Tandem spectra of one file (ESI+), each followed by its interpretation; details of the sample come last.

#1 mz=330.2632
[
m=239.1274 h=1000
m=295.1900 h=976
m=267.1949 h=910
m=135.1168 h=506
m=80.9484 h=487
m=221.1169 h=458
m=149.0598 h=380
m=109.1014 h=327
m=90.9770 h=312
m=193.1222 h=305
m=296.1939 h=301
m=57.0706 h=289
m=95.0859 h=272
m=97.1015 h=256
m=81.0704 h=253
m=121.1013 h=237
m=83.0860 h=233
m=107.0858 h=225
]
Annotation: Composition C18H36NO4+; not identified further. Estimated probability 0.93. RT 288 s.
Annotated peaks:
- m/z 57.0706 C4H9+
- m/z 81.0704 C6H9+
- m/z 83.0860 C6H11+
- m/z 95.0859 C7H11+
- m/z 97.1015 C7H13+
- m/z 107.0858 C8H11+
- m/z 109.1014 C8H13+
- m/z 121.1013 C9H13+
- m/z 135.1168 C10H15+
- m/z 149.0598 C9H9O2+
- m/z 267.1949 C16H27O3+ (loss of C2H9NO)

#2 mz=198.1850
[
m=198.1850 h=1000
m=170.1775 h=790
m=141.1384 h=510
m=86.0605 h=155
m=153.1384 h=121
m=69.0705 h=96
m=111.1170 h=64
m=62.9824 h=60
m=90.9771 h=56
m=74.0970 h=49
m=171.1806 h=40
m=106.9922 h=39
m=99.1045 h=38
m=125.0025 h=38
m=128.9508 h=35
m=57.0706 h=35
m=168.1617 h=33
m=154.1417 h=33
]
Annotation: Best ion formula, uncertain: C12H24NO+. The call may need more than this one scan. Some main peaks are unassigned, so the spectrum may be mixed. RT 286 s.

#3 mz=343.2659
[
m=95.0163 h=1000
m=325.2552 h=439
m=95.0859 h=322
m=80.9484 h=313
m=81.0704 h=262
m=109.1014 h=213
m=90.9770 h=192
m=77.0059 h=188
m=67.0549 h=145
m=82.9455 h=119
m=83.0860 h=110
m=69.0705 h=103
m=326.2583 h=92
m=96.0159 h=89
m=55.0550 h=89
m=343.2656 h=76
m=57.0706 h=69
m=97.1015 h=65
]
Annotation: Best ion formula, uncertain: C20H39O2S+. Estimated probability 0.62. RT 288 s.
Annotated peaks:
- m/z 55.0550 C4H7+
- m/z 57.0706 C4H9+
- m/z 67.0549 C5H7+
- m/z 69.0705 C5H9+
- m/z 77.0059 C2H5OS+
- m/z 81.0704 C6H9+
- m/z 83.0860 C6H11+
- m/z 95.0163 C2H7O2S+
- m/z 95.0859 C7H11+
- m/z 97.1015 C7H13+
- m/z 109.1014 C8H13+
- m/z 343.2656 C20H39O2S+ (precursor)
Candidates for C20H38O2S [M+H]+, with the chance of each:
- CCCCCC=CCC=CCCCCCCCCS(=O)CCO (in silico): 0.16
- other: 0.84

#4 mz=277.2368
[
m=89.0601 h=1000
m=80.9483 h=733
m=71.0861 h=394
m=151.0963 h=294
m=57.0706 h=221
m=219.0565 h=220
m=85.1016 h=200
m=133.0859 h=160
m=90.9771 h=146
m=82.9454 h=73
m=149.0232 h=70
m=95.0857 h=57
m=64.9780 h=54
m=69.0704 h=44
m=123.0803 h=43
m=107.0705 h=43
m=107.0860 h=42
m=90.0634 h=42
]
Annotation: [M+H]+ of C15H32O4; best candidate, uncertain: 2-[2-(2-nonoxyethoxy)ethoxy]ethanol, CCCCCCCCCOCCOCCOCCO. Likely class: Organooxygen compounds. Estimated probability 0.69. RT 302 s.
Annotated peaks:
- m/z 57.0706 C4H9+
- m/z 69.0704 C5H9+
- m/z 71.0861 C5H11+
- m/z 85.1016 C6H13+
- m/z 95.0857 C7H11+
- m/z 107.0705 C4H11O3+
- m/z 107.0860 C8H11+
- m/z 123.0803 C8H11O+
- m/z 151.0963 C6H15O4+
Candidates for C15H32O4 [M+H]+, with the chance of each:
- 2-[2-(2-nonoxyethoxy)ethoxy]ethanol, CCCCCCCCCOCCOCCOCCO: 0.69
- other: 0.31

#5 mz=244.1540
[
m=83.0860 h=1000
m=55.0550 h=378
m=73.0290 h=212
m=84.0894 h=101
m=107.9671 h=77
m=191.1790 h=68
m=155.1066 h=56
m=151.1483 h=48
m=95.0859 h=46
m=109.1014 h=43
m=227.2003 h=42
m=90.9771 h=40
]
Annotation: [M+NH4]+ of C12H18O4; best candidate, uncertain: 1,6-Bis(acryloyloxy)hexane, C=CC(=O)OCCCCCCOC(=O)C=C. Likely class: Fatty Acyls. Estimated probability 0.60. RT 285 s.
Annotated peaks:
- m/z 55.0550 C4H7+
- m/z 73.0290 C3H5O2+
- m/z 83.0860 C6H11+
- m/z 95.0859 C7H11+
- m/z 109.1014 C8H13+
- m/z 151.1483 C11H19+ (loss of CH3NO4)
- m/z 155.1066 C9H15O2+ (loss of C3H7NO2)
Candidates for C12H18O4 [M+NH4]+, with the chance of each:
- 1,6-Bis(acryloyloxy)hexane, C=CC(=O)OCCCCCCOC(=O)C=C: 0.60
- (3-methyl-5-prop-2-enoyloxypentyl) prop-2-enoate, C=CC(=O)OCCC(C)CCOC(=O)C=C: 0.07
- 2-prop-2-enoyloxyhexyl prop-2-enoate, C=CC(=O)OCC(CCCC)OC(=O)C=C: 0.04
- 5-prop-2-enoyloxyhexyl prop-2-enoate, C=CC(=O)OCCCCC(C)OC(=O)C=C: 0.03
- other: 0.26

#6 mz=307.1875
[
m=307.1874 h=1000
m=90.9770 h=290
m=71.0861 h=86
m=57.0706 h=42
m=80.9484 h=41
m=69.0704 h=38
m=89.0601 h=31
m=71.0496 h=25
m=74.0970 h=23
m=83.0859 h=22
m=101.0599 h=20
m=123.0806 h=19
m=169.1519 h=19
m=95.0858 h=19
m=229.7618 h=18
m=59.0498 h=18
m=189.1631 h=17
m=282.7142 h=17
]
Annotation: Best ion formula, uncertain: C16H28NaO4+. Another ion of the same compound would help confirm this. RT 300 s.

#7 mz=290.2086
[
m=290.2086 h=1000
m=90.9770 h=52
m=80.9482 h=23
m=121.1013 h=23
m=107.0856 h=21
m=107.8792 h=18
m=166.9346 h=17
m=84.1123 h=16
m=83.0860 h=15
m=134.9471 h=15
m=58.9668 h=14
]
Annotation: Composition C16H29NNaO2+; not identified further. Another ion of the same compound would help confirm this. RT 290 s.

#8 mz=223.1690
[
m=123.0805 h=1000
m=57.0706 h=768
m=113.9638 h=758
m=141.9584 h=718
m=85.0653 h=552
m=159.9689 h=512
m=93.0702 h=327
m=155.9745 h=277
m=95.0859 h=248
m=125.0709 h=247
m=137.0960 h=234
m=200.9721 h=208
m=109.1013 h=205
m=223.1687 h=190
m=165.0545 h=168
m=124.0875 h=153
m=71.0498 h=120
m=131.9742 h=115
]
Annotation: Best ion formula, uncertain: C14H23O2+. Estimated probability 0.75. RT 294 s.
Annotated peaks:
- m/z 57.0706 C4H9+
- m/z 71.0498 C4H7O+
- m/z 85.0653 C5H9O+
- m/z 93.0702 C7H9+
- m/z 95.0859 C7H11+
- m/z 109.1013 C8H13+
- m/z 123.0805 C8H11O+
- m/z 137.0960 C9H13O+ (loss of C5H10O)
- m/z 223.1687 C14H23O2+ (precursor)

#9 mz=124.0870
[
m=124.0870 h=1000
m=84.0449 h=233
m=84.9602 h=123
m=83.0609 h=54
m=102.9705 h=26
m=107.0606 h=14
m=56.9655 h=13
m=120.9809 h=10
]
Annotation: Best ion formula, uncertain: C6H10N3+. RT 298 s.

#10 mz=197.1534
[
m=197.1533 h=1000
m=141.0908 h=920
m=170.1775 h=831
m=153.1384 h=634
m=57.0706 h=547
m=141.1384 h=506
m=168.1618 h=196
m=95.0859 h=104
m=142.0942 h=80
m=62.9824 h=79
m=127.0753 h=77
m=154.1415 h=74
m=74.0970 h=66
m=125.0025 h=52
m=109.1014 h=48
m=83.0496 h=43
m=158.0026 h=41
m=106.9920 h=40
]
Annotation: Composition C12H21O2+; not identified further. RT 297 s.

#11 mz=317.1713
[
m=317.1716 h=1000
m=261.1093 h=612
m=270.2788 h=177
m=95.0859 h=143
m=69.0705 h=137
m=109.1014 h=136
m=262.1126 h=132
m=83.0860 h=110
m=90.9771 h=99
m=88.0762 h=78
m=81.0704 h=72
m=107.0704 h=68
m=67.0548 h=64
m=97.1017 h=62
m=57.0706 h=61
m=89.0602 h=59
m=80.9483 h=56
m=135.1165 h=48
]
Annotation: Best ion formula, uncertain: C17H26NaO4+. Estimated probability 0.87. RT 298 s.
Annotated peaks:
- m/z 57.0706 C4H9+
- m/z 67.0548 C5H7+
- m/z 69.0705 C5H9+
- m/z 81.0704 C6H9+
- m/z 83.0860 C6H11+
- m/z 95.0859 C7H11+
- m/z 97.1017 C7H13+
- m/z 107.0704 C4H11O3+
- m/z 109.1014 C8H13+
- m/z 135.1165 C10H15+
- m/z 261.1093 C13H18NaO4+ (loss of C4H8)
- m/z 317.1716 C17H26NaO4+ (precursor)

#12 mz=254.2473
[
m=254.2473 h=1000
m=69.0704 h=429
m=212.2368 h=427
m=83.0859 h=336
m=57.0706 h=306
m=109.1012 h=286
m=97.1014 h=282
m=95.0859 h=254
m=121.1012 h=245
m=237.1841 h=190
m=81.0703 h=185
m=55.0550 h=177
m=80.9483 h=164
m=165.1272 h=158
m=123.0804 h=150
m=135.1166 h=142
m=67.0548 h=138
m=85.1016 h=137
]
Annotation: Best ion formula, uncertain: C16H32NO+. Estimated probability 0.68. RT 292 s.
Annotated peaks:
- m/z 55.0550 C4H7+
- m/z 57.0706 C4H9+
- m/z 67.0548 C5H7+
- m/z 69.0704 C5H9+
- m/z 81.0703 C6H9+
- m/z 83.0859 C6H11+
- m/z 85.1016 C6H13+
- m/z 95.0859 C7H11+
- m/z 97.1014 C7H13+
- m/z 109.1012 C8H13+
- m/z 121.1012 C9H13+
- m/z 123.0804 C8H11O+
- m/z 135.1166 C10H15+
- m/z 212.2368 C14H30N+ (loss of C2H2O)
- m/z 254.2473 C16H32NO+ (precursor)

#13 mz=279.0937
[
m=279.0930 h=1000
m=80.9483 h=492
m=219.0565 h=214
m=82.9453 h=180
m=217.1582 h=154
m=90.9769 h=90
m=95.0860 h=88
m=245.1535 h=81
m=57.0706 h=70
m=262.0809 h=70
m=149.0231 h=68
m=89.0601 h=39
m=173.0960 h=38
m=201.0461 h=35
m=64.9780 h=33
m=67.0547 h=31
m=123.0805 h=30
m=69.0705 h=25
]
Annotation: Composition C18H16OP+; not identified further. This scan alone may not settle the call. RT 293 s.

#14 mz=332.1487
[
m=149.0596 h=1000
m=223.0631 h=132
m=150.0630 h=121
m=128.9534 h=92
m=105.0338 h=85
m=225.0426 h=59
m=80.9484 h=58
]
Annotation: Best ion formula, uncertain: C18H22NO5+. This scan alone may not settle the call. Estimated probability 0.87. RT 301 s.
Annotated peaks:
- m/z 105.0338 C7H5O+
- m/z 149.0596 C9H9O2+

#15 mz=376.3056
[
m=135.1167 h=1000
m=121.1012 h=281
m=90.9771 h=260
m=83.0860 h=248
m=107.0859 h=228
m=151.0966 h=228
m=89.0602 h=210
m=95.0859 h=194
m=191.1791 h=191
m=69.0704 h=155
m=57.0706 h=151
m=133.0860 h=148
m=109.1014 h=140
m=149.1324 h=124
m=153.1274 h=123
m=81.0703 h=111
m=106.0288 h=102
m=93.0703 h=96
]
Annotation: C20H42NO5+; most likely C20H38O5 as [M+NH4]+. No structure assigned. Estimated probability 0.86. RT 287 s.
Annotated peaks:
- m/z 57.0706 C4H9+
- m/z 69.0704 C5H9+
- m/z 81.0703 C6H9+
- m/z 83.0860 C6H11+
- m/z 93.0703 C7H9+
- m/z 95.0859 C7H11+
- m/z 107.0859 C8H11+
- m/z 109.1014 C8H13+
- m/z 121.1012 C9H13+
- m/z 135.1167 C10H15+
- m/z 149.1324 C11H17+
- m/z 151.0966 C6H15O4+
- m/z 153.1274 C10H17O+
- m/z 191.1791 C14H23+

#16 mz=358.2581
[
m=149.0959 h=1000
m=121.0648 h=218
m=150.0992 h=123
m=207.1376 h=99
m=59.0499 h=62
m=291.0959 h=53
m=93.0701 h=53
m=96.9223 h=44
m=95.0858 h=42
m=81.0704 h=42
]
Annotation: Ranked ion formulas (unconfirmed): C19H36NO5+ (53% of fragment height). Under C19H36NO5+: fragments: 149.0959 C10H13O+, 121.0648 C8H9O+, 95.0858 C7H11+, 93.0701 C7H9+, 81.0704 C6H9+, 59.0499 C3H7O+. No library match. RT 291 s.

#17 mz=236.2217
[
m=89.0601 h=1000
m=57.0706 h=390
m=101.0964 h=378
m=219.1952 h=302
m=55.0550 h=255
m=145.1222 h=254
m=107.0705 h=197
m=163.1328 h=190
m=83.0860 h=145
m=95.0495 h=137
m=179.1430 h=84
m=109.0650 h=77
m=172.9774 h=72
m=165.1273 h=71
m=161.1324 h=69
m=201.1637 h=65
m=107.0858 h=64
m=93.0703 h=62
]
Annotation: Likely 1-[2-(2-butoxyethoxy)ethoxy]butane, CCCCOCCOCCOCCCC (C12H26O3, [M+NH4]+). Likely class: Organooxygen compounds. Estimated probability 0.74. RT 297 s.
Annotated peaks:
- m/z 55.0550 C4H7+
- m/z 57.0706 C4H9+ (*CCCC)
- m/z 83.0860 C6H11+
- m/z 93.0703 C7H9+
- m/z 101.0964 C6H13O+ (*CCOCCCC)
- m/z 107.0705 C4H11O3+
- m/z 107.0858 C8H11+
- m/z 163.1328 C8H19O3+ (*OCCOCCOCCCC)
- m/z 219.1952 C12H27O3+ (loss of NH3)
Candidates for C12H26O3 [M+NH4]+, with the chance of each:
- 1-[2-(2-butoxyethoxy)ethoxy]butane, CCCCOCCOCCOCCCC: 0.74
- other: 0.26

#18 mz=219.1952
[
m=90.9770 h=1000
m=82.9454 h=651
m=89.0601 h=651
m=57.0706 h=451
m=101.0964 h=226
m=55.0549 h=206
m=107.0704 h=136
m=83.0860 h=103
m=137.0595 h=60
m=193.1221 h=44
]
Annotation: Best ion formula, uncertain: C12H27O3+. Likely class: Organooxygen compounds. Estimated probability 0.90. RT 297 s.
Annotated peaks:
- m/z 55.0549 C4H7+
- m/z 57.0706 C4H9+
- m/z 83.0860 C6H11+
- m/z 101.0964 C6H13O+
- m/z 107.0704 C4H11O3+

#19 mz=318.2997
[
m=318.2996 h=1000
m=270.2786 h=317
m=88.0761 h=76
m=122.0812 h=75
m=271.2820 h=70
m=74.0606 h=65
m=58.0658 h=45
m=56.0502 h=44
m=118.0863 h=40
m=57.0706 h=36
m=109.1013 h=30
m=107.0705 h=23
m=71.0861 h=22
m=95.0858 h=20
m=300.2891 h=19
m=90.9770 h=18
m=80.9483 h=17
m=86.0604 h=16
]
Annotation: Tentatively N,N-bis(2-hydroxyethyl)tetradecan-1-amine oxide, CCCCCCCCCCCCCC[N+]([O-])(CCO)CCO or a related isomer (C18H39NO3, [M+H]+). Likely class: Organonitrogen compounds. Estimated probability 0.68. RT 293 s.
Annotated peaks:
- m/z 56.0502 C3H6N+
- m/z 57.0706 C4H9+
- m/z 58.0658 C3H8N+
- m/z 71.0861 C5H11+
- m/z 74.0606 C3H8NO+
- m/z 86.0604 C4H8NO+
- m/z 88.0761 C4H10NO+
- m/z 95.0858 C7H11+
- m/z 107.0705 C4H11O3+
- m/z 109.1013 C8H13+
- m/z 118.0863 C5H12NO2+
- m/z 122.0812 C4H12NO3+
- m/z 270.2786 C17H36NO+ (loss of CH4O2)
- m/z 318.2996 C18H40NO3+ (precursor)
Candidates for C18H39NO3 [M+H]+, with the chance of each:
- N,N-bis(2-hydroxyethyl)tetradecan-1-amine oxide, CCCCCCCCCCCCCC[N+]([O-])(CCO)CCO: 0.68
- other: 0.32

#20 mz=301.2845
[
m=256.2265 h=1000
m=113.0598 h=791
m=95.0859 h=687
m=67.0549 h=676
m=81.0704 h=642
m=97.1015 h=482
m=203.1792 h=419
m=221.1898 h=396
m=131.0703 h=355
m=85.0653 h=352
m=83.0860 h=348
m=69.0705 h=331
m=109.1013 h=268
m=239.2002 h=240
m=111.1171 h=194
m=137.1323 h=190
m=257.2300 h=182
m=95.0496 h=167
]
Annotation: Mass differences fit C2H7N to 256.2265. Small ions: 137.1323 C10H17+, 111.1171 C8H15+, 97.1015 C7H13+, 95.0859 C7H11+, 95.0496 C6H7O+, 85.0653 C5H9O+, 83.0860 C6H11+, 81.0704 C6H9+, 69.0705 C5H9+, 67.0549 C5H7+. No formula scored well. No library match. RT 287 s.

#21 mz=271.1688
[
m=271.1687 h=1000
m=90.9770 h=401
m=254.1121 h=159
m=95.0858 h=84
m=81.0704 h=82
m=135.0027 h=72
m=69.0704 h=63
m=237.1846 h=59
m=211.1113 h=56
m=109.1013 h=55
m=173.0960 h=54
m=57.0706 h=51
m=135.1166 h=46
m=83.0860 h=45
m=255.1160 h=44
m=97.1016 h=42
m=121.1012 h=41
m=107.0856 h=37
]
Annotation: Best ion formula, uncertain: C18H23O2+. This scan alone may not settle the call. RT 300 s.

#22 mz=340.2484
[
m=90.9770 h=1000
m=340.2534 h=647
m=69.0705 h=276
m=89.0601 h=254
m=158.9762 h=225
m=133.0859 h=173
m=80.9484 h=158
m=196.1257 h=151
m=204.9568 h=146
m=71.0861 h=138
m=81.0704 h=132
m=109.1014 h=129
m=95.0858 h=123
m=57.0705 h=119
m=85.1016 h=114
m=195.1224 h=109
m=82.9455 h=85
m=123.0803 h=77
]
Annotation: Small ions: 133.0859 C6H13O3+, 123.0803 C8H11O+, 109.1014 C8H13+, 95.0858 C7H11+, 89.0601 C4H9O2+, 85.1016 C6H13+, 81.0704 C6H9+, 71.0861 C5H11+, 69.0705 C5H9+. Often a marker: 133.0859 (polyethylene glycol unit), 89.0601 (polyethylene glycol unit); isomers are possible. No formula scored well. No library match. RT 299 s.

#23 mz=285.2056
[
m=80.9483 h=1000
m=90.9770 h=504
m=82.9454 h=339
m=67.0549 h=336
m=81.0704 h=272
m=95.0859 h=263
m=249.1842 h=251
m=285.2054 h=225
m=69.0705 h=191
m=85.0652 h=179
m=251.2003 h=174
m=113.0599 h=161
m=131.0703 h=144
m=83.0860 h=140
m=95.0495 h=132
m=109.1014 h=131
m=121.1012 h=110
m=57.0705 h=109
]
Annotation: Composition C16H29O4+; not identified further. Estimated probability 0.93. RT 290 s.
Annotated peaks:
- m/z 57.0705 C4H9+
- m/z 67.0549 C5H7+
- m/z 69.0705 C5H9+
- m/z 81.0704 C6H9+
- m/z 83.0860 C6H11+
- m/z 85.0652 C5H9O+
- m/z 95.0495 C6H7O+
- m/z 95.0859 C7H11+
- m/z 109.1014 C8H13+
- m/z 113.0599 C6H9O2+
- m/z 121.1012 C9H13+
- m/z 131.0703 C6H11O3+
- m/z 285.2054 C16H29O4+ (precursor)

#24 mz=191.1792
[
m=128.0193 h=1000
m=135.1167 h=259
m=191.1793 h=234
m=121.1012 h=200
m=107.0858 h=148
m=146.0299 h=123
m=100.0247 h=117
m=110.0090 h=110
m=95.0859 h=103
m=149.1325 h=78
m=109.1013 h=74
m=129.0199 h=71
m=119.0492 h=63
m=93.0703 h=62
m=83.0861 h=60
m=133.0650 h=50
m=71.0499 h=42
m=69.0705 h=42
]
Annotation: Best ion formula, uncertain: C14H23+. Some main peaks are unassigned, so the spectrum may be mixed. RT 288 s.

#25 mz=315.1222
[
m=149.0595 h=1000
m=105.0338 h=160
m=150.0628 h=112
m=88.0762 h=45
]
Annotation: Likely Diethylene glycol dibenzoate, O=C(OCCOCCOC(=O)c1ccccc1)c1ccccc1 (C18H18O5, [M+H]+). Estimated probability 0.82. RT 300 s.
Annotated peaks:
- m/z 105.0338 C7H5O+ benzoyl
- m/z 149.0595 C9H9O2+ (*CCOC(=O)c1ccccc1)
Candidates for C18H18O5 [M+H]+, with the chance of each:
- Diethylene glycol dibenzoate, O=C(OCCOCCOC(=O)c1ccccc1)c1ccccc1: 0.82
- other: 0.18

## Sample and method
Acquired on: Q Exactive
Sample metadata: run type: blank
Title: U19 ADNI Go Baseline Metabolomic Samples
